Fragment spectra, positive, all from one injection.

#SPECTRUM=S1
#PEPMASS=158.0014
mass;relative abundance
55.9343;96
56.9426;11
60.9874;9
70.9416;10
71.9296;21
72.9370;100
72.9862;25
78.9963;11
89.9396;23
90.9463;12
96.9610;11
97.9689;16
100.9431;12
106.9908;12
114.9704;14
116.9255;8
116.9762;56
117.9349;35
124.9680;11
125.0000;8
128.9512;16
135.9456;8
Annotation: Likely inorganic or metal-containing ion. Estimated probability 0.80. Observed at 988 s.

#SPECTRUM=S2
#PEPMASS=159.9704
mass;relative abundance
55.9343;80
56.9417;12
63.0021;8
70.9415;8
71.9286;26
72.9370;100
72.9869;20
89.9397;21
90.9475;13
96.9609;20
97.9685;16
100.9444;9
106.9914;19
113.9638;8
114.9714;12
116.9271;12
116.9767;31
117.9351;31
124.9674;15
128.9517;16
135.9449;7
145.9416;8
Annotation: Likely inorganic or metal-containing ion. Estimated probability 0.80. Observed at 979 s.

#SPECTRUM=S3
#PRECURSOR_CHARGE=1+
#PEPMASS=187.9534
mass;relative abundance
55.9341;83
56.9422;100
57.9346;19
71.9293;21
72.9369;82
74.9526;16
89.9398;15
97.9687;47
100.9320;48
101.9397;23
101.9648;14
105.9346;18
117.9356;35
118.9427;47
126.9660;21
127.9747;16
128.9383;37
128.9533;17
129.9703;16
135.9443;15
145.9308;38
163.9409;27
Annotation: Likely inorganic or metal-containing ion. Estimated probability 0.80. Observed at 1002 s.

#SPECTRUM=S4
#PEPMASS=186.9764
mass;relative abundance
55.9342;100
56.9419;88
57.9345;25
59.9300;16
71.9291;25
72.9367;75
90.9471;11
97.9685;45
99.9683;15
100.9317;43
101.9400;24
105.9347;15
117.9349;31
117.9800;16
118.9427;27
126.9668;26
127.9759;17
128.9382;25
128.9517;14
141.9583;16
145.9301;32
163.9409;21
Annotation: Likely inorganic or metal-containing ion. Estimated probability 0.80. Observed at 991 s.

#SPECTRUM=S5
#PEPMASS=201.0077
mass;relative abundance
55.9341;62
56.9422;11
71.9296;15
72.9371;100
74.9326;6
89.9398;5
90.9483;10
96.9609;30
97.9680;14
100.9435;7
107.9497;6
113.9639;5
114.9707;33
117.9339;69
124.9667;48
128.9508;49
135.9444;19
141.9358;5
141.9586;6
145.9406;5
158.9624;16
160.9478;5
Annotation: Likely inorganic or metal-containing ion. Estimated probability 0.80. Observed at 1012 s.

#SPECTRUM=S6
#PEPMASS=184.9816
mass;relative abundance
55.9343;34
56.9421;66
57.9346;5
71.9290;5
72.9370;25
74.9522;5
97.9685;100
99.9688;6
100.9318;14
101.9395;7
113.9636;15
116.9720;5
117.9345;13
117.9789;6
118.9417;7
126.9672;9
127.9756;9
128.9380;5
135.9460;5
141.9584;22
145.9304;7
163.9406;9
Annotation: Likely inorganic or metal-containing ion. Estimated probability 0.80. Observed at 998 s.

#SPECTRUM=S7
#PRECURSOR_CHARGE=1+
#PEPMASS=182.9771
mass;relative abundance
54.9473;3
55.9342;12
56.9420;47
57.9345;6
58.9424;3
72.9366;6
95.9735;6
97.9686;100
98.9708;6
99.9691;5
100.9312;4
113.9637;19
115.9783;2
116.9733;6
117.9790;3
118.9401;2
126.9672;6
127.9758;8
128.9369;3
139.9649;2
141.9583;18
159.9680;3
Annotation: Likely inorganic or metal-containing ion. Estimated probability 0.80. Observed at 1026 s.

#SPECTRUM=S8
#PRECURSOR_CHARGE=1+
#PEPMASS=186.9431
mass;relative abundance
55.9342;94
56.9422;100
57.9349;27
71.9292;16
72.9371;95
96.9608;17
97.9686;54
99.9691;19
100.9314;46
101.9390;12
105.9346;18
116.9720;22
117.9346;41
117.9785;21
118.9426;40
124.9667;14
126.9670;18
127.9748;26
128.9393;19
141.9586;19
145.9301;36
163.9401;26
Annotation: Likely inorganic or metal-containing ion. Estimated probability 0.80. Observed at 1014 s.

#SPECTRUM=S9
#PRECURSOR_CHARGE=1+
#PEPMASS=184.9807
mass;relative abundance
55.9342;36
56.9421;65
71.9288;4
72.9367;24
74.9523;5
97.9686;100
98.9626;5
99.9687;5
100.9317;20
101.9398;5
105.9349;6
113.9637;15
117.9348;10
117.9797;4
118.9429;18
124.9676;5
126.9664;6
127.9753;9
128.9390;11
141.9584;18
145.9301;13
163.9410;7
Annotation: Likely inorganic or metal-containing ion. Estimated probability 0.80. Observed at 946 s.

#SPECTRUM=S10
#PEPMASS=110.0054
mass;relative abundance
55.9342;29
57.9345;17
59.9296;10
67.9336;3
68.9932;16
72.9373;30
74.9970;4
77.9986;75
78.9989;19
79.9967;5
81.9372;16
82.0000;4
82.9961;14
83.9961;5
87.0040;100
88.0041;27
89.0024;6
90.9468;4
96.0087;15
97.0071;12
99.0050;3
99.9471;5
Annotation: Likely inorganic or metal-containing ion. This scan alone may not settle the call. Estimated probability 0.53. Observed at 963 s.

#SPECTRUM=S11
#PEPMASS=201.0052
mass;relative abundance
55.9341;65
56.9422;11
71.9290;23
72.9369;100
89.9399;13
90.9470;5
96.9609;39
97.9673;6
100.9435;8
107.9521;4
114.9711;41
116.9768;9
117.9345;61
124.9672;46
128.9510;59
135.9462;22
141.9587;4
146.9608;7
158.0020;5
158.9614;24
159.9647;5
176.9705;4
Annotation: Likely inorganic or metal-containing ion. Estimated probability 0.80. Observed at 962 s.

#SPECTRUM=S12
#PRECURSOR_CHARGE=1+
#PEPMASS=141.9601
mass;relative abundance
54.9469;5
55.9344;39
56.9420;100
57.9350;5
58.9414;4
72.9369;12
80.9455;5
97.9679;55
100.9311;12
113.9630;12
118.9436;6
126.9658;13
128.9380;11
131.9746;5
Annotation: Likely inorganic or metal-containing ion. Estimated probability 0.80. Observed at 977 s.

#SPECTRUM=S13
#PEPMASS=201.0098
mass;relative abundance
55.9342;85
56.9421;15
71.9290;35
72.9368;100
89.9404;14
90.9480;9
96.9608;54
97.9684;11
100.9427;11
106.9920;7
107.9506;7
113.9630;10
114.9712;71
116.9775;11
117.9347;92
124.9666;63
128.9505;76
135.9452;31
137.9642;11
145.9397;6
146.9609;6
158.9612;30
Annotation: Likely inorganic or metal-containing ion. Estimated probability 0.80. Observed at 965 s.

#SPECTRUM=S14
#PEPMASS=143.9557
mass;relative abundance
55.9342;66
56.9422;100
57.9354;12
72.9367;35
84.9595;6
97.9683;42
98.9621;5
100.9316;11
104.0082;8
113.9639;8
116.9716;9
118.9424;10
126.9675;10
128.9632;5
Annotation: Likely inorganic or metal-containing ion. Estimated probability 0.80. Observed at 960 s.

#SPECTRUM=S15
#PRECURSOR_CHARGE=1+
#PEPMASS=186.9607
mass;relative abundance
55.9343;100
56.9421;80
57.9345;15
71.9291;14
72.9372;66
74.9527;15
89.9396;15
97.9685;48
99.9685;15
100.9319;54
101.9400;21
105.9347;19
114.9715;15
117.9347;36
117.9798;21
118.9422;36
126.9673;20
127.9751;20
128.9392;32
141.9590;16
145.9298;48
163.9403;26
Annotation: Likely inorganic or metal-containing ion. Estimated probability 0.80. Observed at 971 s.

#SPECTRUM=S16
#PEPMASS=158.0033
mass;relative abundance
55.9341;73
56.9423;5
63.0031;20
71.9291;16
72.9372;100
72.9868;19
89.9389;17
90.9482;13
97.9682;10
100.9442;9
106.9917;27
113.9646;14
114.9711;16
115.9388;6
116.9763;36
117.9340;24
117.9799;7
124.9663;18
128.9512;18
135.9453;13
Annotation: Likely inorganic or metal-containing ion. Estimated probability 0.80. Observed at 1009 s.

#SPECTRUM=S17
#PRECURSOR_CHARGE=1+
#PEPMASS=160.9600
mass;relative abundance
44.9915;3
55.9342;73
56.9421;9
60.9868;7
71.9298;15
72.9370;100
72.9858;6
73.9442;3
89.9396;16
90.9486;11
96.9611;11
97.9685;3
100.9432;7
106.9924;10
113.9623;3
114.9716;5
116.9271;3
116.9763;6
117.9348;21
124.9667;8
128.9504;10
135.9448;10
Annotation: Likely inorganic or metal-containing ion. Estimated probability 0.65. Observed at 948 s.

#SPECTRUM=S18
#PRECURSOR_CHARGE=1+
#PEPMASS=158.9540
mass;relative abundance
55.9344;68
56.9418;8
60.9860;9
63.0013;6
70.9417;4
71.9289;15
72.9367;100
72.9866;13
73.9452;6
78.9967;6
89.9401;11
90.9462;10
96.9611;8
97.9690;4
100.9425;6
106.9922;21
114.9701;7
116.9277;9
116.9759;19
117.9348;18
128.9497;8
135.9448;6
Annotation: Likely inorganic or metal-containing ion. Estimated probability 0.80. Observed at 995 s.

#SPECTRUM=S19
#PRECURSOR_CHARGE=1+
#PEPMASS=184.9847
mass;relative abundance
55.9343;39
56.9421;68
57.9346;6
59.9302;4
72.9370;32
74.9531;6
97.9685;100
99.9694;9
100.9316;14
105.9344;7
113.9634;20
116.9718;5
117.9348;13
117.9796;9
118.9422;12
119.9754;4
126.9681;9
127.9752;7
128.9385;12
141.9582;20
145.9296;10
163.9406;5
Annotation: Likely inorganic or metal-containing ion. Estimated probability 0.80. Observed at 989 s.

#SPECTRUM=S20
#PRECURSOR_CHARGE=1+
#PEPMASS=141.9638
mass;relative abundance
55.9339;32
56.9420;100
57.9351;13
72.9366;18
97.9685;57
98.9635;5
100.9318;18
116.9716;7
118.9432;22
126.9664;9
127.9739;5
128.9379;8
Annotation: Likely inorganic or metal-containing ion. Estimated probability 0.80. Observed at 993 s.

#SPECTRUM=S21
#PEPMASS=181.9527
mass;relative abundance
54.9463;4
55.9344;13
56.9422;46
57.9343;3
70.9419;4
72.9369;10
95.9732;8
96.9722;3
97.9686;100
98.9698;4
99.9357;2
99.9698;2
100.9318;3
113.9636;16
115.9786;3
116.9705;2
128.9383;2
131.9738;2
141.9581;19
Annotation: Likely inorganic or metal-containing ion. Estimated probability 0.80. Observed at 953 s.

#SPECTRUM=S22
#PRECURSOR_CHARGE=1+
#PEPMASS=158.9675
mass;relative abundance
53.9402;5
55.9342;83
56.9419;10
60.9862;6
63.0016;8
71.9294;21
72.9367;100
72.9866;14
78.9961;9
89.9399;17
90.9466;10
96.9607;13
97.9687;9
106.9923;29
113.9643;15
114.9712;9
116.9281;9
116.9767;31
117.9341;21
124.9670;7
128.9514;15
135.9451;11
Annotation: Likely inorganic or metal-containing ion. Estimated probability 0.80. Observed at 1021 s.

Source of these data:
Source: Mus musculus
Instrument: impact II
Preparation in this study: 10 mg tissue extracted with acetonitrile:methanol:water 2:2:1, dried, resuspended in acetonitrile-water 1:1; RP C18 UHPLC (BEH C18) on Bruker Impact II QTOF, positive mode.
Material: white adipose tissue
Method: reversed-phase C18, positive mode, Impact II QTOF
Project: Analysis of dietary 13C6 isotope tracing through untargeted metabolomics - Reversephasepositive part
